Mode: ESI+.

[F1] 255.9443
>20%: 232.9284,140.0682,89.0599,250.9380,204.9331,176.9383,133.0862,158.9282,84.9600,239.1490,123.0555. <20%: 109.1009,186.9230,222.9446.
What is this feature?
Reads as inorganic or metal-containing ion. Confidence 0.80. Retention 179 s.

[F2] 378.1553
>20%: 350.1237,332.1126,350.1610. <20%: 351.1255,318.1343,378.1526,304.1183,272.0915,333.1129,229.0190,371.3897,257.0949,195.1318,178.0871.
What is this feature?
C19H24NO7+; most likely C19H23NO7 as [M+H]+. No structure assigned. Confidence 0.88. Retention 182 s.
Annotated peaks: 178.0871 = C10H12NO2+; 272.0915 = C15H14NO4+; 304.1183 = C16H18NO5+ loss of C3H6O2; 318.1343 = C17H20NO5+ loss of C2H4O2; 332.1126 = C17H18NO6+ loss of C2H6O; 350.1237 = C17H20NO7+ loss of C2H4; 350.1610 = C18H24NO6+ loss of CO; 378.1526 = precursor

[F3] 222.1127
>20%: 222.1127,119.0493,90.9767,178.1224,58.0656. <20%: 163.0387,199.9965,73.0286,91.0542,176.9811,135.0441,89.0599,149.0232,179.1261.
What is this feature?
Ion formula probably C12H16NO3+. Confidence 0.61. Retention 184 s.
Annotated peaks: 58.0656 = C3H8N+; 73.0286 = C3H5O2+; 91.0542 = C7H7+; 119.0493 = C8H7O+; 135.0441 = C8H7O2+ loss of C4H9NO; 149.0232 = C8H5O3+ loss of C4H11N; 163.0387 = C9H7O3+ loss of C3H9N; 178.1224 = C11H16NO+ loss of CO2; 222.1127 = precursor

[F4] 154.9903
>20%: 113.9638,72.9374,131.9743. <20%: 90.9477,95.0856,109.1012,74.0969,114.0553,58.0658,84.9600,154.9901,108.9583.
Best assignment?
Reads as inorganic or metal-containing ion. Confidence 0.80. Retention 185 s.

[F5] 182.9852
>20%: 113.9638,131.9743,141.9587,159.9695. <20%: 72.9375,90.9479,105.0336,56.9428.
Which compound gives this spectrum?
Reads as inorganic or metal-containing ion. Confidence 0.80. Retention 185 s.

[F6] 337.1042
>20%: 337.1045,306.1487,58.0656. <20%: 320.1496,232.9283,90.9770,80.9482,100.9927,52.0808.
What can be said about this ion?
Composition C18H18NaO5+; not identified further. This ion alone may not settle the call. Some main peaks are unassigned, so the spectrum may be mixed. Retention 186 s.

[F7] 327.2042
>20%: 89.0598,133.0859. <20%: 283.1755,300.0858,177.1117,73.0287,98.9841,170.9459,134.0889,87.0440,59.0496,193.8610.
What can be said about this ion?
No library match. Formula: undetermined. Small ions: 89.0598 C4H9O2+, 73.0287 C3H5O2+. Possible markers: 89.0598 (polyethylene glycol unit). Retention 192 s.

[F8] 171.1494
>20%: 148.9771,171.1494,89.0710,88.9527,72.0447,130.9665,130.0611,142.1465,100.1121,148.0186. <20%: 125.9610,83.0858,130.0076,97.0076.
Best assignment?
C9H19N2O+; most likely C9H18N2O as [M+H]+. No structure assigned. Some main peaks are unassigned, so the spectrum may be mixed. Retention 192 s.

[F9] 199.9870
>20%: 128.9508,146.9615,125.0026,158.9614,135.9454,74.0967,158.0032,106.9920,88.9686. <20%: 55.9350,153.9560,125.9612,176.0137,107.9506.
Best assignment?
Likely iron adduct ion: FeC5H8N2O3+. Confidence 0.95. Retention 193 s.

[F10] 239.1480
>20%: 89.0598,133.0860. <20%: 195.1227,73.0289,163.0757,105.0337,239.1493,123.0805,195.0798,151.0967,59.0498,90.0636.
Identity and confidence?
Likely pentaethylene glycol, OCCOCCOCCOCCOCCO (C10H22O6, [M+H]+). Class: Organooxygen compounds. Confidence 0.76. Retention 194 s.
Annotated peaks: 73.0289 = C3H5O2+; 89.0598 = C4H9O2+ from *CCOCCO; 105.0337 = C7H5O+; 133.0860 = C6H13O3+ from *CCOCCOCCO; 195.1227 = C8H19O5+ loss of C2H4O; 239.1493 = precursor
Ranked candidates for C10H22O6 [M+H]+: 0.76 pentaethylene glycol, OCCOCCOCCOCCOCCO; 0.24 not listed

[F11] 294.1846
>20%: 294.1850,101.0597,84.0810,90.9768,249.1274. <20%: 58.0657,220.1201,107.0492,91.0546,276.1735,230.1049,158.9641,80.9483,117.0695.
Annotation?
C20H24NO+; most likely C20H23NO as [M+H]+. No structure assigned. Retention 196 s.

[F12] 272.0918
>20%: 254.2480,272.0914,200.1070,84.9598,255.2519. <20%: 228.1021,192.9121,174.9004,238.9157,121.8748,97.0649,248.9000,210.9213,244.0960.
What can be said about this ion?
Ion formula probably C15H14NO4+. A better scan would help confirm this. Some main peaks are unassigned, so the spectrum may be mixed. Retention 197 s.

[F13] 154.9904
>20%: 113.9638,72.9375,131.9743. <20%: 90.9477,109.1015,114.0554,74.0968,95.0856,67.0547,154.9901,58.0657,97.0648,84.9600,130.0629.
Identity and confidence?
Reads as inorganic or metal-containing ion. Confidence 0.80. Retention 197 s.

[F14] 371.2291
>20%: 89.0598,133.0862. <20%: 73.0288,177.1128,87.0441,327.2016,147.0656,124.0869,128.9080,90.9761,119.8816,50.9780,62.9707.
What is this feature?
[M+H]+ of C16H34O9; best candidate, uncertain: Octaethylene glycol, OCCOCCOCCOCCOCCOCCOCCOCCO. Confidence 0.65. Retention 198 s.
Annotated peaks: 73.0288 = C3H5O2+; 87.0441 = C4H7O2+; 89.0598 = C4H9O2+; 133.0862 = C6H13O3+; 147.0656 = C6H11O4+; 177.1128 = C8H17O4+; 327.2016 = C14H31O8+ loss of C2H4O
Ranked candidates for C16H34O9 [M+H]+: 0.65 Octaethylene glycol, OCCOCCOCCOCCOCCOCCOCCOCCO; 0.35 not listed

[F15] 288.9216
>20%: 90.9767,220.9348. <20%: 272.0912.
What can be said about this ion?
Reads as inorganic or metal-containing ion. Confidence 0.80. Retention 199 s.

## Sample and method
Organism or sample type: Mus musculus
MS platform: Q Exactive
Preparation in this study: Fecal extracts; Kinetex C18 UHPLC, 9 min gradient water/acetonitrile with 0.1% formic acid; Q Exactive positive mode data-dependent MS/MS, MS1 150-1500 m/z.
Run details: material: feces; method: C18 UHPLC, Q Exactive, positive mode; run type: standard; strain: C57BL/6N
Dataset: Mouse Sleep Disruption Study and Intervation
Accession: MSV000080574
